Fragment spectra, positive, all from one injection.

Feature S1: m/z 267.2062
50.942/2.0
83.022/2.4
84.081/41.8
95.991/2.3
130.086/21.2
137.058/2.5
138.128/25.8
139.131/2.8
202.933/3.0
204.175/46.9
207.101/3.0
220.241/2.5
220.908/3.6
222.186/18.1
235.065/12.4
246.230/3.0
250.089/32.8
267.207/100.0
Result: [M+H]+ of C15H26N2O2; best candidate, uncertain: 2-amino-6-(2-pentylpyrrol-1-yl)hexanoic acid, CCCCCc1cccn1CCCCC(N)C(=O)O. Likely class: Carboxylic acids and derivatives. (p = 0.61). tR 4.2 min.
Structure candidates for C15H26N2O2 [M+H]+, most likely first: 2-amino-6-(2-pentylpyrrol-1-yl)hexanoic acid, CCCCCc1cccn1CCCCC(N)C(=O)O: 0.61; CCCC=CCC=CC=NCCCCC(N)C(=O)O (in silico): 0.03; not listed: 0.36
Fragment ions: 267.207 C15H27N2O2+ (precursor); 222.186 C14H24NO+ loss of CH3NO; 204.175 C14H22N+ loss of CH5NO2; 138.128 C9H16N+; 130.086 C6H12NO2+; 84.081 C5H10N+

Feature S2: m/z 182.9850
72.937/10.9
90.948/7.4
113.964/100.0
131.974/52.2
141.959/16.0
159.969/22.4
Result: Reads as inorganic or metal-containing ion. (p = 0.80). tR 4.0 min.

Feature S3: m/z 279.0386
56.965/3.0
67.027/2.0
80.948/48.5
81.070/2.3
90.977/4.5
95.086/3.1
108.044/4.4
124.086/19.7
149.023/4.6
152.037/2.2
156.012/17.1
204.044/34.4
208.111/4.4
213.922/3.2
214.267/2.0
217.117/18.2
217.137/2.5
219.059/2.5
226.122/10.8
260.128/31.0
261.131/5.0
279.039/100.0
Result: Low-mass fragments fit 124.086 C6H10N3+, 108.044 C6H6NO+. No confident formula. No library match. tR 4.1 min.

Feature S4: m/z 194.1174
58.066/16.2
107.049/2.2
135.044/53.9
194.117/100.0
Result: [M]+ of C11H16NO2; best candidate, uncertain: (4-carboxyphenyl)methyl-trimethylazanium, C[N+](C)(C)Cc1ccc(C(=O)O)cc1. (p = 0.58). tR 4.2 min.
Structure candidates for C11H16NO2 [M]+, most likely first: (4-carboxyphenyl)methyl-trimethylazanium, C[N+](C)(C)Cc1ccc(C(=O)O)cc1: 0.58; (3-carboxyphenyl)methyl-trimethylazanium, C[N+](C)(C)Cc1cccc(C(=O)O)c1: 0.06; not listed: 0.36
Fragment ions: 194.117 C11H16NO2+ (precursor); 135.044 C8H7O2+ loss of C3H9N; 107.049 C7H7O+ loss of C4H9NO; 58.066 C3H8N+

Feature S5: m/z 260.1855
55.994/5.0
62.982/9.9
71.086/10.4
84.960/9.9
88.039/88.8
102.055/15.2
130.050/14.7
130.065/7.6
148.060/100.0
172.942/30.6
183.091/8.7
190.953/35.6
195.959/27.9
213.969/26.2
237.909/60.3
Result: Best ion formula, uncertain: C13H26NO4+. This spectrum alone may not be enough to confirm it. (p = 0.80). tR 4.1 min.
Fragment ions: 148.060 C5H10NO4+; 130.065 C9H8N+; 130.050 C5H8NO3+; 102.055 C4H8NO2+; 88.039 C3H6NO2+; 71.086 C5H11+

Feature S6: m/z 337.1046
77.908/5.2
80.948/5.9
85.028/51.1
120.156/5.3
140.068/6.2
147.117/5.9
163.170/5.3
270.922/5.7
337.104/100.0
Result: Likely Diethylene glycol dibenzoate, O=C(OCCOCCOC(=O)c1ccccc1)c1ccccc1 (C18H18O5, [M+Na]+). This ion alone may not settle the call. (p = 0.78). tR 4.0 min.
Fragment ions: 337.104 C18H18NaO5+ (precursor); 147.117 C11H15+; 85.028 C4H5O2+

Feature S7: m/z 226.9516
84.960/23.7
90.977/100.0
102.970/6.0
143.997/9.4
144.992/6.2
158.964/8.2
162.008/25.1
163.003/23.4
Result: Probably not a sample metabolite as such: salt cluster ion, C3HO4F3Na3+. (p = 0.94). tR 4.0 min.

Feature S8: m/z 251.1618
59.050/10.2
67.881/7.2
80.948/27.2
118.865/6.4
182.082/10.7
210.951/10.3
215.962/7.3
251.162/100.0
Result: Best ion formula, uncertain: C13H24NaO3+. This ion alone may not settle the call. tR 4.1 min.

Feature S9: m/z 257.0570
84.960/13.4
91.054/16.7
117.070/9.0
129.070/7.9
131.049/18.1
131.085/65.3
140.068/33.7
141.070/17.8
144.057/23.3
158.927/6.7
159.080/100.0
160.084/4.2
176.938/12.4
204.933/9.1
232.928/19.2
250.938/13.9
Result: Mass differences fit H3PO4 to 159.080. Low-mass fragments fit 131.085 C10H11+, 129.070 C10H9+, 117.070 C9H9+, 91.054 C7H7+. No confident formula. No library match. tR 4.1 min.

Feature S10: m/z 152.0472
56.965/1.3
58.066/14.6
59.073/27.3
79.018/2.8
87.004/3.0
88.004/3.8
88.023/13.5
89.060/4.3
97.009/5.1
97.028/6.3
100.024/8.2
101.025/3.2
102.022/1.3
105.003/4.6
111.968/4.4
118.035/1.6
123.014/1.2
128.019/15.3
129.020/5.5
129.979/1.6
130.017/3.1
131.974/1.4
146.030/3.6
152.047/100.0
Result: Best ion formula, uncertain: C6H11KNO+. This ion alone may not settle the call. tR 4.2 min.

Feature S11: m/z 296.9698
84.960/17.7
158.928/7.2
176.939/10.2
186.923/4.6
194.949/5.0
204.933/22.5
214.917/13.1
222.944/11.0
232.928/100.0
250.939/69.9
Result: Reads as inorganic or metal-containing ion. (p = 0.80). tR 4.1 min.

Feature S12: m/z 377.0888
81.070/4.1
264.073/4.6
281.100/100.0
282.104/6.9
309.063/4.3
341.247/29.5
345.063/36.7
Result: Likely formula C14H18N4O5S ([M+Na]+, ion C14H18N4NaO5S+). This ion alone may not settle the call. (p = 0.90). tR 4.1 min.
Fragment ions: 345.063 C13H14N4NaO4S+ loss of CH4O; 309.063 C10H14N4NaO4S+ loss of C4H4O; 281.100 C13H14N4NaO2+ loss of CH4O3S; 81.070 C6H9+

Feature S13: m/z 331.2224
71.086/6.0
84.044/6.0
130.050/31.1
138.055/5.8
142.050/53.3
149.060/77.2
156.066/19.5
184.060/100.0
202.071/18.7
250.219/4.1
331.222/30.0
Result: Likely formula C16H30N2O5 ([M+H]+, ion C16H31N2O5+). Likely class: Carboxylic acids and derivatives. (p = 0.93). tR 4.0 min.
Structure candidates for C16H30N2O5 [M+H]+, most likely first: CCCCC(CC)COC(=O)CCNC(CCC(N)=O)C(=O)O (in silico): 0.10; CCCCCCCCOC(=O)CCNC(CCC(N)=O)C(=O)O (in silico): 0.03; not listed: 0.87
Fragment ions: 331.222 C16H31N2O5+ (precursor); 202.071 C8H12NO5+; 156.066 C7H10NO3+; 149.060 C9H9O2+; 142.050 C6H8NO3+; 138.055 C7H8NO2+; 130.050 C5H8NO3+; 84.044 C4H6NO+; 71.086 C5H11+

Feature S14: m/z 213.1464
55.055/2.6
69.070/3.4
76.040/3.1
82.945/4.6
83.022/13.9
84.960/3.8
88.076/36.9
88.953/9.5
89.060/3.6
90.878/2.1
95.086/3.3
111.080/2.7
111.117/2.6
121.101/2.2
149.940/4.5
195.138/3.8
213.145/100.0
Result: Composition C10H22NaO3+; not identified further. This ion alone may not settle the call. tR 4.1 min.

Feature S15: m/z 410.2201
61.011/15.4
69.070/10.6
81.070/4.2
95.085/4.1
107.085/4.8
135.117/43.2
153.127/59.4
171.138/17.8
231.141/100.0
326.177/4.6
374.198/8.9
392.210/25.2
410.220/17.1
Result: Likely formula C18H35NO7S ([M+H]+, ion C18H36NO7S+). (p = 0.77). tR 4.0 min.
Fragment ions: 410.220 C18H36NO7S+ (precursor); 392.210 C18H34NO6S+ loss of H2O; 374.198 C18H32NO5S+ loss of 2 H2O; 231.141 C12H23O2S+; 171.138 C10H19O2+; 153.127 C10H17O+; 135.117 C10H15+; 107.085 C8H11+; 95.085 C7H11+; 81.070 C6H9+; 69.070 C5H9+; 61.011 C2H5S+

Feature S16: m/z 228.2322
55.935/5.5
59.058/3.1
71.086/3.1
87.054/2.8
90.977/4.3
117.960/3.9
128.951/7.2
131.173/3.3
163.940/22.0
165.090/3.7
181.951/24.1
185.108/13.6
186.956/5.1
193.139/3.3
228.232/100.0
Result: Reads as inorganic or metal-containing ion. A better scan would help confirm this. (p = 0.78). tR 4.1 min.
